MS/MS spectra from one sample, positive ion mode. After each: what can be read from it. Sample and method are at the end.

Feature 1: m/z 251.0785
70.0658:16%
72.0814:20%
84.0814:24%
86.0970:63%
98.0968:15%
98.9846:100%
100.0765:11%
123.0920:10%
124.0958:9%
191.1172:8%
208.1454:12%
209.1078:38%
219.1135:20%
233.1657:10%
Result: Fragments with one fitting formula: 123.0920 C7H11N2+, 100.0765 C5H10NO+, 98.0968 C6H12N+, 86.0970 C5H12N+, 84.0814 C5H10N+, 72.0814 C4H10N+, 70.0658 C4H8N+. Elutes at 5.7 min.

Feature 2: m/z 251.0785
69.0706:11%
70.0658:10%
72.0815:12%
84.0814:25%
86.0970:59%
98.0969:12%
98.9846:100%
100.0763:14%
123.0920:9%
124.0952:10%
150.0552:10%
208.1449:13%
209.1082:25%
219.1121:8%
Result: Fragments with one fitting formula: 123.0920 C7H11N2+, 100.0763 C5H10NO+, 98.0969 C6H12N+, 86.0970 C5H12N+, 84.0814 C5H10N+, 72.0815 C4H10N+, 70.0658 C4H8N+, 69.0706 C5H9+. Elutes at 5.7 min.

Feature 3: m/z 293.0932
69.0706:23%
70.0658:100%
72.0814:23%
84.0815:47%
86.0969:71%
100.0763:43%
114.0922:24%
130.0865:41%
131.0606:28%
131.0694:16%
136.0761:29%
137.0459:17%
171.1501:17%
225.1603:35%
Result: Fragments with one fitting formula: 137.0459 C5H5N4O+, 136.0761 C8H10NO+, 131.0606 C8H7N2+, 130.0865 C6H12NO2+, 114.0922 C6H12NO+, 100.0763 C5H10NO+, 86.0969 C5H12N+, 84.0815 C5H10N+, 72.0814 C4H10N+, 70.0658 C4H8N+, 69.0706 C5H9+. Elutes at 5.7 min.

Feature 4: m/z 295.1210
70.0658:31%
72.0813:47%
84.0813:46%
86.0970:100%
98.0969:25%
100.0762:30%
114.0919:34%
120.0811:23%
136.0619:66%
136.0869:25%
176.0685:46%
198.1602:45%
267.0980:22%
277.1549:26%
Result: Fragments with one fitting formula: 136.0869 C7H10N3+, 120.0811 C8H10N+, 114.0919 C6H12NO+, 100.0762 C5H10NO+, 98.0969 C6H12N+, 86.0970 C5H12N+, 84.0813 C5H10N+, 72.0813 C4H10N+, 70.0658 C4H8N+. Elutes at 5.7 min.

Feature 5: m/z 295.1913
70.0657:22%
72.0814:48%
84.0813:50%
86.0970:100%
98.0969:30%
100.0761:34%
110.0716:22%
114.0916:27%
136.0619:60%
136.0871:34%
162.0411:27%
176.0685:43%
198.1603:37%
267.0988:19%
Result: Fragments with one fitting formula: 136.0871 C7H10N3+, 114.0916 C6H12NO+, 110.0716 C5H8N3+, 100.0761 C5H10NO+, 98.0969 C6H12N+, 86.0970 C5H12N+, 84.0813 C5H10N+, 72.0814 C4H10N+, 70.0657 C4H8N+. Elutes at 5.7 min.

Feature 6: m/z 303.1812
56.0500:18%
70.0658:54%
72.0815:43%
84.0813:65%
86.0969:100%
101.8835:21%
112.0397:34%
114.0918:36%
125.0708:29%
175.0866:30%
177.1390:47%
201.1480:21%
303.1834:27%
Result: Ranked ion formulas (unconfirmed): C16H23N4O2+ (score 0.86, explains 94%). Top candidate: [M+H]+ of C16H22N4O2. Under C16H23N4O2+: main product ions: 177.1390 C11H17N2+, 175.0866 C10H11N2O+, 125.0708 C6H9N2O+, 114.0918 C6H12NO+, 112.0397 C5H6NO2+, 86.0969 C5H12N+, 84.0813 C5H10N+, 72.0815 C4H10N+, 70.0658 C4H8N+, 56.0500 C3H6N+. Elutes at 5.7 min.

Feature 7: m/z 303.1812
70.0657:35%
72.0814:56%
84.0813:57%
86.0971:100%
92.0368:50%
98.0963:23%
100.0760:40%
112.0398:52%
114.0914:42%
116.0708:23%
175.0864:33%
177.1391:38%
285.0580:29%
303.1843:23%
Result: Ranked ion formulas (unconfirmed): C16H23N4O2+ (score 0.84, explains 76%). Top candidate: [M+H]+ of C16H22N4O2. Under C16H23N4O2+: assigned ions: 177.1391 C11H17N2+, 175.0864 C10H11N2O+, 116.0708 C5H10NO2+, 114.0914 C6H12NO+, 112.0398 C5H6NO2+, 100.0760 C5H10NO+, 98.0963 C6H12N+, 86.0971 C5H12N+, 84.0813 C5H10N+, 72.0814 C4H10N+, 70.0657 C4H8N+. Elutes at 5.7 min.

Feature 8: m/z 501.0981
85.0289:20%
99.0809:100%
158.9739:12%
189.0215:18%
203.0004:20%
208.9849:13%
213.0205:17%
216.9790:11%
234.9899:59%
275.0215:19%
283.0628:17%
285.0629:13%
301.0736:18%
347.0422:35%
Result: Fragments with one fitting formula: 99.0809 C6H11O+, 85.0289 C4H5O2+. Elutes at 5.7 min.

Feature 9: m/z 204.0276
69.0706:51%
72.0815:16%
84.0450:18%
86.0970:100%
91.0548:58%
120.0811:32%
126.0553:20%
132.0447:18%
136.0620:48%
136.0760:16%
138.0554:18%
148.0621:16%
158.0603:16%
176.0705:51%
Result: Fragments with one fitting formula: 136.0620 C5H6N5+, 84.0450 C4H6NO+. Elutes at 5.7 min.

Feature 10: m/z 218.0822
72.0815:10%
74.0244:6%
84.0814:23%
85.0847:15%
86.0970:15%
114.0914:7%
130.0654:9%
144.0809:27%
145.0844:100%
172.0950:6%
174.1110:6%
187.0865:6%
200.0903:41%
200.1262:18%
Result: Best ion formula, uncertain: C12H12NO3+. This scan alone may not settle the call. Much of the strong signal is not assigned to this ion. Elutes at 5.7 min.

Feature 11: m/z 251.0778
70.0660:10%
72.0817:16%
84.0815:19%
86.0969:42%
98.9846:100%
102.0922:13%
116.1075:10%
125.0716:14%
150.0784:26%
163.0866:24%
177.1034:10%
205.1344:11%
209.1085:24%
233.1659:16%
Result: Fragments with one fitting formula: 125.0716 C6H9N2O+, 116.1075 C6H14NO+, 86.0969 C5H12N+, 70.0660 C4H8N+. Elutes at 5.8 min.

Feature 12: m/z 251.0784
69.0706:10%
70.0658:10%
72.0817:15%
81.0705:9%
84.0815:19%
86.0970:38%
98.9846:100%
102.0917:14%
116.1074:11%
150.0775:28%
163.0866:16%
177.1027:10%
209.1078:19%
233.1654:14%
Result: Fragments with one fitting formula: 116.1074 C6H14NO+, 102.0917 C5H12NO+, 86.0970 C5H12N+, 84.0815 C5H10N+, 81.0705 C6H9+, 70.0658 C4H8N+, 69.0706 C5H9+. Elutes at 5.8 min.

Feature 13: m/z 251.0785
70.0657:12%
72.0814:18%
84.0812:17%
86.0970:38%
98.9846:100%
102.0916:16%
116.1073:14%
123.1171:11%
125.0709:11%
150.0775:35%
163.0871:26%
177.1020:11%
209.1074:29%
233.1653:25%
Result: Fragments with one fitting formula: 125.0709 C6H9N2O+, 116.1073 C6H14NO+, 102.0916 C5H12NO+, 86.0970 C5H12N+, 84.0812 C5H10N+, 72.0814 C4H10N+, 70.0657 C4H8N+. Elutes at 5.8 min.

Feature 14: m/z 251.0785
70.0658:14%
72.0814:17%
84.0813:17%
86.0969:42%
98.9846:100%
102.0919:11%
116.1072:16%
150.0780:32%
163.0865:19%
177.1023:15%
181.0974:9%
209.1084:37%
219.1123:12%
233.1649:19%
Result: Fragments with one fitting formula: 116.1072 C6H14NO+, 102.0919 C5H12NO+, 86.0969 C5H12N+, 84.0813 C5H10N+, 72.0814 C4H10N+, 70.0658 C4H8N+. Elutes at 5.8 min.

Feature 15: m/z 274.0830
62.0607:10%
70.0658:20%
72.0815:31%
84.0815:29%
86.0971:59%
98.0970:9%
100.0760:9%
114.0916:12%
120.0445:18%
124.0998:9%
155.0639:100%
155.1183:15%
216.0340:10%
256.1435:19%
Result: Fragments with one fitting formula: 114.0916 C6H12NO+, 100.0760 C5H10NO+, 98.0970 C6H12N+, 86.0971 C5H12N+, 84.0815 C5H10N+, 72.0815 C4H10N+, 70.0658 C4H8N+, 62.0607 C2H8NO+. Elutes at 5.8 min.

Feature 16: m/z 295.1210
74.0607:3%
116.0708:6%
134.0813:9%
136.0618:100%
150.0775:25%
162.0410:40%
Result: Fragments with one fitting formula: 116.0708 C5H10NO2+. Elutes at 5.8 min.

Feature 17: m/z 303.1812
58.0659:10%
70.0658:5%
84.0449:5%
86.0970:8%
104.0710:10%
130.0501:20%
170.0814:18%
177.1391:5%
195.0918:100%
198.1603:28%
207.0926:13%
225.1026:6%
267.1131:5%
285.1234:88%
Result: Fragments with one fitting formula: 104.0710 C4H10NO2+, 86.0970 C5H12N+, 84.0449 C4H6NO+, 58.0659 C3H8N+. Elutes at 5.8 min.

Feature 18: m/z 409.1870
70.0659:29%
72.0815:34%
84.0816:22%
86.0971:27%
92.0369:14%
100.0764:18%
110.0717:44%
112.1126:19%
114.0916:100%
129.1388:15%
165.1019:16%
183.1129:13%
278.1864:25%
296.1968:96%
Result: Fragments with one fitting formula: 129.1388 C7H17N2+, 114.0916 C6H12NO+, 112.1126 C7H14N+, 110.0717 C5H8N3+, 100.0764 C5H10NO+, 86.0971 C5H12N+, 84.0816 C5H10N+, 72.0815 C4H10N+, 70.0659 C4H8N+. Elutes at 5.8 min.

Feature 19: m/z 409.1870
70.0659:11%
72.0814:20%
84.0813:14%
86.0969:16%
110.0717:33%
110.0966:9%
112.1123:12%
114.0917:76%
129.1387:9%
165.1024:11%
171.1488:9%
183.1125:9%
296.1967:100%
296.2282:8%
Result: Fragments with one fitting formula: 165.1024 C9H13N2O+, 129.1387 C7H17N2+, 114.0917 C6H12NO+, 112.1123 C7H14N+, 110.0966 C7H12N+, 110.0717 C5H8N3+, 86.0969 C5H12N+, 84.0813 C5H10N+, 72.0814 C4H10N+, 70.0659 C4H8N+. Elutes at 5.8 min.

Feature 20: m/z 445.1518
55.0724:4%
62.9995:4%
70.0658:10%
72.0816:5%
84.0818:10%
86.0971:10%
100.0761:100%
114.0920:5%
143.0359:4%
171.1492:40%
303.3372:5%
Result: Fragments with one fitting formula: 114.0920 C6H12NO+, 100.0761 C5H10NO+, 86.0971 C5H12N+, 70.0658 C4H8N+. Elutes at 5.8 min.

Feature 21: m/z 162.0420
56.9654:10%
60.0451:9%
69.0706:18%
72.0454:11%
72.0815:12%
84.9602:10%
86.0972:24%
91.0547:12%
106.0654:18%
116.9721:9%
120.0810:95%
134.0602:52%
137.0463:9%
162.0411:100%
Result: Fragments with one fitting formula: 60.0451 C2H6NO+. Elutes at 5.8 min.

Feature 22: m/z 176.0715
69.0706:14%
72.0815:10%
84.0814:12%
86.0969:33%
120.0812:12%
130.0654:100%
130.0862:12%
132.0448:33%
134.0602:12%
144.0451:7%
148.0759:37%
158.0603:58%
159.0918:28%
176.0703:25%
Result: C10H10NO2+; most likely C10H9NO2 as [M+H]+. No structure assigned. (p = 0.88). Elutes at 5.8 min.
Peaks: 176.0703 precursor; 158.0603 C10H8NO+ (loss of H2O); 148.0759 C9H10NO+ (loss of CO); 144.0451 C9H6NO+ (loss of CH4O); 134.0602 C8H8NO+ (loss of C2H2O); 132.0448 C8H6NO+ (loss of C2H4O); 130.0654 C9H8N+ (loss of CH2O2); 120.0812 C8H10N+ (loss of C2O2)

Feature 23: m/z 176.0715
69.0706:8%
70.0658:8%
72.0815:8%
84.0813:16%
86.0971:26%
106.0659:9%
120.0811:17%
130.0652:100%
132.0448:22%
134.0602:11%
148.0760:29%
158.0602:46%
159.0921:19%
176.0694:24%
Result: C10H10NO2+; most likely C10H9NO2 as [M+H]+. No structure assigned. (p = 0.88). Elutes at 5.8 min.
Peaks: 176.0694 precursor; 158.0602 C10H8NO+ (loss of H2O); 148.0760 C9H10NO+ (loss of CO); 134.0602 C8H8NO+ (loss of C2H2O); 132.0448 C8H6NO+ (loss of C2H4O); 130.0652 C9H8N+ (loss of CH2O2); 120.0811 C8H10N+ (loss of C2O2); 106.0659 C7H8N+ (loss of C3H2O2)

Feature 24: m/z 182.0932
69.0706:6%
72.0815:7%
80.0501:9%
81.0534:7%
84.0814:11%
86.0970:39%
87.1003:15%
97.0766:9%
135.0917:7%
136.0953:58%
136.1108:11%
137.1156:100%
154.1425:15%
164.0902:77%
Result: Fragments with one fitting formula: 135.0917 C8H11N2+, 97.0766 C5H9N2+, 86.0970 C5H12N+, 84.0814 C5H10N+, 80.0501 C5H6N+, 72.0815 C4H10N+, 69.0706 C5H9+. Elutes at 5.8 min.

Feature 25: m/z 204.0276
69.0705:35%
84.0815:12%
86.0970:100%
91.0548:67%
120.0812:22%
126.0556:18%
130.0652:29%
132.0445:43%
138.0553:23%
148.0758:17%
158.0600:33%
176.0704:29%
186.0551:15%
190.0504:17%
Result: No confident match or formula. Elutes at 5.8 min.

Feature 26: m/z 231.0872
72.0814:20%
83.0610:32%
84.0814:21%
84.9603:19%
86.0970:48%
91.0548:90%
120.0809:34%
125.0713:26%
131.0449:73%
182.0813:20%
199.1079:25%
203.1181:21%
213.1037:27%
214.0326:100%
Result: Fragments with one fitting formula: 125.0713 C6H9N2O+, 120.0809 C8H10N+, 91.0548 C7H7+, 84.0814 C5H10N+, 83.0610 C4H7N2+, 72.0814 C4H10N+. Elutes at 5.8 min.

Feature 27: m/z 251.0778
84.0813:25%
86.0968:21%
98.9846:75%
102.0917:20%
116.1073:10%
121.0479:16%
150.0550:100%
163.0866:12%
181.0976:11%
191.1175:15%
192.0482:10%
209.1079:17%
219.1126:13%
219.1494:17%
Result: Fragments with one fitting formula: 116.1073 C6H14NO+, 102.0917 C5H12NO+, 86.0968 C5H12N+, 84.0813 C5H10N+. Elutes at 5.8 min.

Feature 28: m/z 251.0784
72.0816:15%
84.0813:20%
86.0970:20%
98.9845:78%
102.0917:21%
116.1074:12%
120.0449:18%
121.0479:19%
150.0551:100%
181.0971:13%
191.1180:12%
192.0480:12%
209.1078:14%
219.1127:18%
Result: Fragments with one fitting formula: 116.1074 C6H14NO+, 102.0917 C5H12NO+, 86.0970 C5H12N+, 84.0813 C5H10N+, 72.0816 C4H10N+. Elutes at 5.8 min.

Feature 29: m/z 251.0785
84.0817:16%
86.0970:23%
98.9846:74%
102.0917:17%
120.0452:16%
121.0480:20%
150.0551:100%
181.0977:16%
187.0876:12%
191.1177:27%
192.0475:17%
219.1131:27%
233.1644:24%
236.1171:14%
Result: Fragments with one fitting formula: 102.0917 C5H12NO+, 86.0970 C5H12N+. Elutes at 5.8 min.

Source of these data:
Organism or sample type: Caenorhabditis elegans
Instrument: Q Exactive HF
Preparation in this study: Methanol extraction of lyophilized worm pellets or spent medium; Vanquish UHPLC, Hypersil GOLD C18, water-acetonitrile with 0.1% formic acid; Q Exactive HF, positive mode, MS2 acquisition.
Material: spent medium (exo-metabolome)
Method: MS2 acquisition: prm
Genotype: wild type (N2)
Dataset: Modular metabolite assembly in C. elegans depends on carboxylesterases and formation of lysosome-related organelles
